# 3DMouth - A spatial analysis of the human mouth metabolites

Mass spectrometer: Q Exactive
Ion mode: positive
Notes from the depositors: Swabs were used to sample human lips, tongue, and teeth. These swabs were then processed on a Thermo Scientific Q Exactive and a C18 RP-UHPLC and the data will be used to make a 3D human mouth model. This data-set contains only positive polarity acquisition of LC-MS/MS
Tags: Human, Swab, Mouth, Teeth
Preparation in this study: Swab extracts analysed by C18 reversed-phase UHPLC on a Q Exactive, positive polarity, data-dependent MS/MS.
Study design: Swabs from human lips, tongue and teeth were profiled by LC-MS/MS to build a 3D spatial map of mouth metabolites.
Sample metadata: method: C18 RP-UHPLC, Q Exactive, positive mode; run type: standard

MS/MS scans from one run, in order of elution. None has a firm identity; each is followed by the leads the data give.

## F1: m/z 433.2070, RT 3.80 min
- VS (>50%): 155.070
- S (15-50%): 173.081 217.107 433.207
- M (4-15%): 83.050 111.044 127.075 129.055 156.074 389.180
Tentatively 1,4,7,14,17,20-hexaoxacyclohexacosane-8,13,21,26-tetrone, O=C1CCCCC(=O)OCCOCCOC(=O)CCCCC(=O)OCCOCCO1 (C20H32O10, [M+H]+). Class: Carboxylic acids and derivatives.
Ranked candidates for C20H32O10 [M+H]+: 1,4,7,14,17,20-hexaoxacyclohexacosane-8,13,21,26-tetrone, O=C1CCCCC(=O)OCCOCCOC(=O)CCCCC(=O)OCCOCCO1, p=0.67; none of these, p=0.33

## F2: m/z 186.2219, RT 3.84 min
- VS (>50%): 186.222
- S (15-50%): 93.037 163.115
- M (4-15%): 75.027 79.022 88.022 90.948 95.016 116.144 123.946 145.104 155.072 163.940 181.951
Tentative composition C12H28N+. May be an in-source fragment.

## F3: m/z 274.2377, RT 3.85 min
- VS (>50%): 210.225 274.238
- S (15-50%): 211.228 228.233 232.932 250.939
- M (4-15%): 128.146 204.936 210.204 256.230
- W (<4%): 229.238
Tentative composition C15H32NO3+. This scan alone may not settle the call.

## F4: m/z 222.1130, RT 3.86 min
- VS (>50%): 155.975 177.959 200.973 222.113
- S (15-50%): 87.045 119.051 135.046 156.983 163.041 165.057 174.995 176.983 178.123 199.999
Composition C12H16NO3+; not identified further.

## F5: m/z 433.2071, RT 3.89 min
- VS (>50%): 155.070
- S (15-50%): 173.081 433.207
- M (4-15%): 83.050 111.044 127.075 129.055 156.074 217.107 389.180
Main product ions: 217.107 C10H17O5+, 173.081 C8H13O4+, 155.070 C8H11O3+. Tentatively 1,4,7,14,17,20-hexaoxacyclohexacosane-8,13,21,26-tetrone, O=C1CCCCC(=O)OCCOCCOC(=O)CCCCC(=O)OCCOCCO1 (C20H32O10, [M+H]+). Class: Carboxylic acids and derivatives.
Ranked candidates for C20H32O10 [M+H]+: 1,4,7,14,17,20-hexaoxacyclohexacosane-8,13,21,26-tetrone, O=C1CCCCC(=O)OCCOCCOC(=O)CCCCC(=O)OCCOCCO1, p=0.67; none of these, p=0.33

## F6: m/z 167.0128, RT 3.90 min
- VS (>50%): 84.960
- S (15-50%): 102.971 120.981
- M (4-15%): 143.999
Likely inorganic or metal-containing ion.

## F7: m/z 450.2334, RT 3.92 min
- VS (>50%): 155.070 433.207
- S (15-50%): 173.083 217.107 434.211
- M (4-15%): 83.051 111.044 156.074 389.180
Fragments: 433.207 C20H33O10+, 155.070 C8H11O3+. [M+NH4]+ of C20H32O10, probably 1,4,7,14,17,20-hexaoxacyclohexacosane-8,13,21,26-tetrone, O=C1CCCCC(=O)OCCOCCOC(=O)CCCCC(=O)OCCOCCO1. Class: Carboxylic acids and derivatives.
Ranked candidates for C20H32O10 [M+NH4]+: 1,4,7,14,17,20-hexaoxacyclohexacosane-8,13,21,26-tetrone, O=C1CCCCC(=O)OCCOCCOC(=O)CCCCC(=O)OCCOCCO1, p=0.74; none of these, p=0.26

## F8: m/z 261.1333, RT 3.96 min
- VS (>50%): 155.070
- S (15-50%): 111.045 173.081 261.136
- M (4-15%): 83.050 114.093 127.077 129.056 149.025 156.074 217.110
Reads as magnesium adduct ion (MgC12H19N3O2+).

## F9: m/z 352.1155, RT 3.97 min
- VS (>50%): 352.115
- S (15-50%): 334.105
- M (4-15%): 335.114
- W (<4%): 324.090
C18H19NNaO5+; most likely C18H19NO5 as [M+Na]+. No structure assigned.

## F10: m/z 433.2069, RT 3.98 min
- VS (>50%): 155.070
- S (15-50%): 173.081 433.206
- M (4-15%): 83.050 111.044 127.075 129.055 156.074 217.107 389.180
Tentatively 1,4,7,14,17,20-hexaoxacyclohexacosane-8,13,21,26-tetrone, O=C1CCCCC(=O)OCCOCCOC(=O)CCCCC(=O)OCCOCCO1 (C20H32O10, [M+H]+). Class: Carboxylic acids and derivatives.
Ranked candidates for C20H32O10 [M+H]+: 1,4,7,14,17,20-hexaoxacyclohexacosane-8,13,21,26-tetrone, O=C1CCCCC(=O)OCCOCCOC(=O)CCCCC(=O)OCCOCCO1, p=0.67; none of these, p=0.33

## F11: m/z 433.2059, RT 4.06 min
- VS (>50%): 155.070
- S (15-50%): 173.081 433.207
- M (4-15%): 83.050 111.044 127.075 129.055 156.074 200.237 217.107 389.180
Fragment formulas: 217.107 C10H17O5+, 173.081 C8H13O4+, 155.070 C8H11O3+. Tentatively 1,4,7,14,17,20-hexaoxacyclohexacosane-8,13,21,26-tetrone, O=C1CCCCC(=O)OCCOCCOC(=O)CCCCC(=O)OCCOCCO1 (C20H32O10, [M+H]+). Class: Carboxylic acids and derivatives.
Ranked candidates for C20H32O10 [M+H]+: 1,4,7,14,17,20-hexaoxacyclohexacosane-8,13,21,26-tetrone, O=C1CCCCC(=O)OCCOCCOC(=O)CCCCC(=O)OCCOCCO1, p=0.67; none of these, p=0.33

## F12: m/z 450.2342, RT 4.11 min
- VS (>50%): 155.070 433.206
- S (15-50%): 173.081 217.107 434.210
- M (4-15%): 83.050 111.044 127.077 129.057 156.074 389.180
[M+NH4]+ of C20H32O10, probably 1,4,7,14,17,20-hexaoxacyclohexacosane-8,13,21,26-tetrone, O=C1CCCCC(=O)OCCOCCOC(=O)CCCCC(=O)OCCOCCO1. Class: Carboxylic acids and derivatives.
Ranked candidates for C20H32O10 [M+NH4]+: 1,4,7,14,17,20-hexaoxacyclohexacosane-8,13,21,26-tetrone, O=C1CCCCC(=O)OCCOCCOC(=O)CCCCC(=O)OCCOCCO1, p=0.74; none of these, p=0.26

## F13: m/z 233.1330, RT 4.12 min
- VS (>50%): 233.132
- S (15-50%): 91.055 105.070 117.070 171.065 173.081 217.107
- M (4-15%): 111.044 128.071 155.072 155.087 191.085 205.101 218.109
Tentative composition C18H17+. May be an in-source fragment.

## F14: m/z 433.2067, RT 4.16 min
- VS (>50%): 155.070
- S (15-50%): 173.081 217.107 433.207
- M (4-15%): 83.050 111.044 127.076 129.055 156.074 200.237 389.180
Tentatively 1,4,7,14,17,20-hexaoxacyclohexacosane-8,13,21,26-tetrone, O=C1CCCCC(=O)OCCOCCOC(=O)CCCCC(=O)OCCOCCO1 (C20H32O10, [M+H]+). Class: Carboxylic acids and derivatives.
Ranked candidates for C20H32O10 [M+H]+: 1,4,7,14,17,20-hexaoxacyclohexacosane-8,13,21,26-tetrone, O=C1CCCCC(=O)OCCOCCOC(=O)CCCCC(=O)OCCOCCO1, p=0.67; none of these, p=0.33

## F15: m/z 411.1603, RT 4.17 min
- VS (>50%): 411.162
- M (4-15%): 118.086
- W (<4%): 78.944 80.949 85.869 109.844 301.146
Tentative composition C18H28NaO9+. This ion alone may not settle the call.

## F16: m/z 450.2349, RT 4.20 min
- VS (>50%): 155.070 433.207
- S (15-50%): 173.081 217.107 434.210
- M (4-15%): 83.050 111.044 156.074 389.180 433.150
Main product ions: 433.207 C20H33O10+, 173.081 C8H13O4+, 155.070 C8H11O3+. [M+NH4]+ of C20H32O10, probably 1,4,7,14,17,20-hexaoxacyclohexacosane-8,13,21,26-tetrone, O=C1CCCCC(=O)OCCOCCOC(=O)CCCCC(=O)OCCOCCO1. Class: Carboxylic acids and derivatives.
Ranked candidates for C20H32O10 [M+NH4]+: 1,4,7,14,17,20-hexaoxacyclohexacosane-8,13,21,26-tetrone, O=C1CCCCC(=O)OCCOCCOC(=O)CCCCC(=O)OCCOCCO1, p=0.74; none of these, p=0.26

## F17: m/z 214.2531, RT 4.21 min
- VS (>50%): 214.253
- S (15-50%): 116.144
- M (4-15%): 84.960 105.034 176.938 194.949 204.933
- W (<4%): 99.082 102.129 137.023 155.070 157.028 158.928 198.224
Tentative composition C14H32N+. This scan alone may not settle the call.

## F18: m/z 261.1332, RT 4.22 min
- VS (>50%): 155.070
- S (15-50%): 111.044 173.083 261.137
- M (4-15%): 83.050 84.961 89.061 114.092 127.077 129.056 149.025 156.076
Reads as magnesium adduct ion (MgC12H19N3O2+).

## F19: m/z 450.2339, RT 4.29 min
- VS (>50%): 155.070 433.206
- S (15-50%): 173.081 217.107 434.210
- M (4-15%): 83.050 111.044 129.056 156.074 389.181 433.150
Fragment formulas: 433.206 C20H33O10+, 173.081 C8H13O4+, 155.070 C8H11O3+. [M+NH4]+ of C20H32O10, probably 1,4,7,14,17,20-hexaoxacyclohexacosane-8,13,21,26-tetrone, O=C1CCCCC(=O)OCCOCCOC(=O)CCCCC(=O)OCCOCCO1. Class: Carboxylic acids and derivatives.
Ranked candidates for C20H32O10 [M+NH4]+: 1,4,7,14,17,20-hexaoxacyclohexacosane-8,13,21,26-tetrone, O=C1CCCCC(=O)OCCOCCOC(=O)CCCCC(=O)OCCOCCO1, p=0.74; none of these, p=0.26

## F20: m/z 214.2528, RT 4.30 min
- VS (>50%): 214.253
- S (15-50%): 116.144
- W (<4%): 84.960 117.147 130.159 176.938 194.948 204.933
Composition C14H32N+; not identified further. Class: Organonitrogen compounds. This scan alone may not settle the call.

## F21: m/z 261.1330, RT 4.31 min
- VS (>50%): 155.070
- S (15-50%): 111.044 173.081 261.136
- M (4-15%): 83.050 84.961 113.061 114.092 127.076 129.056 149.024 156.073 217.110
Reads as magnesium adduct ion (MgC12H19N3O2+).

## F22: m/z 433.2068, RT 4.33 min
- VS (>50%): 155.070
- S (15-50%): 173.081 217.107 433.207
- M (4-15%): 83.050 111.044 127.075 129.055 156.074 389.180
Tentatively 1,4,7,14,17,20-hexaoxacyclohexacosane-8,13,21,26-tetrone, O=C1CCCCC(=O)OCCOCCOC(=O)CCCCC(=O)OCCOCCO1 (C20H32O10, [M+H]+). Class: Carboxylic acids and derivatives.
Ranked candidates for C20H32O10 [M+H]+: 1,4,7,14,17,20-hexaoxacyclohexacosane-8,13,21,26-tetrone, O=C1CCCCC(=O)OCCOCCOC(=O)CCCCC(=O)OCCOCCO1, p=0.67; none of these, p=0.33

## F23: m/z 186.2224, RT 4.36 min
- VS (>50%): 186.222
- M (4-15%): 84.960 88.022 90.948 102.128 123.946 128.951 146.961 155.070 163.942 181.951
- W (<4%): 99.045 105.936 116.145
Tentative composition C12H28N+. May be an in-source fragment.

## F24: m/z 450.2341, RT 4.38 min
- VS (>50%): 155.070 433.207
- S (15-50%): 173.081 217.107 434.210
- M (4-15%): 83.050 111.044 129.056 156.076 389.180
[M+NH4]+ of C20H32O10, probably 1,4,7,14,17,20-hexaoxacyclohexacosane-8,13,21,26-tetrone, O=C1CCCCC(=O)OCCOCCOC(=O)CCCCC(=O)OCCOCCO1. Class: Carboxylic acids and derivatives.
Ranked candidates for C20H32O10 [M+NH4]+: 1,4,7,14,17,20-hexaoxacyclohexacosane-8,13,21,26-tetrone, O=C1CCCCC(=O)OCCOCCOC(=O)CCCCC(=O)OCCOCCO1, p=0.74; none of these, p=0.26

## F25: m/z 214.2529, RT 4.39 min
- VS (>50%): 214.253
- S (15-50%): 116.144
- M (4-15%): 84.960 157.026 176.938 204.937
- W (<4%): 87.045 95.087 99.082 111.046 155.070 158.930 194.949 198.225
Tentative composition C14H32N+. This scan alone may not settle the call.

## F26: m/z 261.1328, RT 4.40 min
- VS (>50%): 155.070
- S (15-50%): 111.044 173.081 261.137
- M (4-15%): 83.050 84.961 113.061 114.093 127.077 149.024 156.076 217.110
Reads as magnesium adduct ion (MgC12H19N3O2+).

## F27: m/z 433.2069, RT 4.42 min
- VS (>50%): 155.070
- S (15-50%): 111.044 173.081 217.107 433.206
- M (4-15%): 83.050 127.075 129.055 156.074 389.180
Fragment formulas: 217.107 C10H17O5+, 173.081 C8H13O4+, 155.070 C8H11O3+, 111.044 C6H7O2+. Tentatively 1,4,7,14,17,20-hexaoxacyclohexacosane-8,13,21,26-tetrone, O=C1CCCCC(=O)OCCOCCOC(=O)CCCCC(=O)OCCOCCO1 (C20H32O10, [M+H]+). Class: Carboxylic acids and derivatives.
Ranked candidates for C20H32O10 [M+H]+: 1,4,7,14,17,20-hexaoxacyclohexacosane-8,13,21,26-tetrone, O=C1CCCCC(=O)OCCOCCOC(=O)CCCCC(=O)OCCOCCO1, p=0.67; none of these, p=0.33

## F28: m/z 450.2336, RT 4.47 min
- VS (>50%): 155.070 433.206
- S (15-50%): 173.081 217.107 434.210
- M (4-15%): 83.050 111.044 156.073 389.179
[M+NH4]+ of C20H32O10, probably 1,4,7,14,17,20-hexaoxacyclohexacosane-8,13,21,26-tetrone, O=C1CCCCC(=O)OCCOCCOC(=O)CCCCC(=O)OCCOCCO1. Class: Carboxylic acids and derivatives.
Ranked candidates for C20H32O10 [M+NH4]+: 1,4,7,14,17,20-hexaoxacyclohexacosane-8,13,21,26-tetrone, O=C1CCCCC(=O)OCCOCCOC(=O)CCCCC(=O)OCCOCCO1, p=0.74; none of these, p=0.26

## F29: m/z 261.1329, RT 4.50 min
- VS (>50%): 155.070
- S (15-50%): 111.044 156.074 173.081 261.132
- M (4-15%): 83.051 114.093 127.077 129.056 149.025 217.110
Reads as magnesium adduct ion (MgC12H19N3O2+).
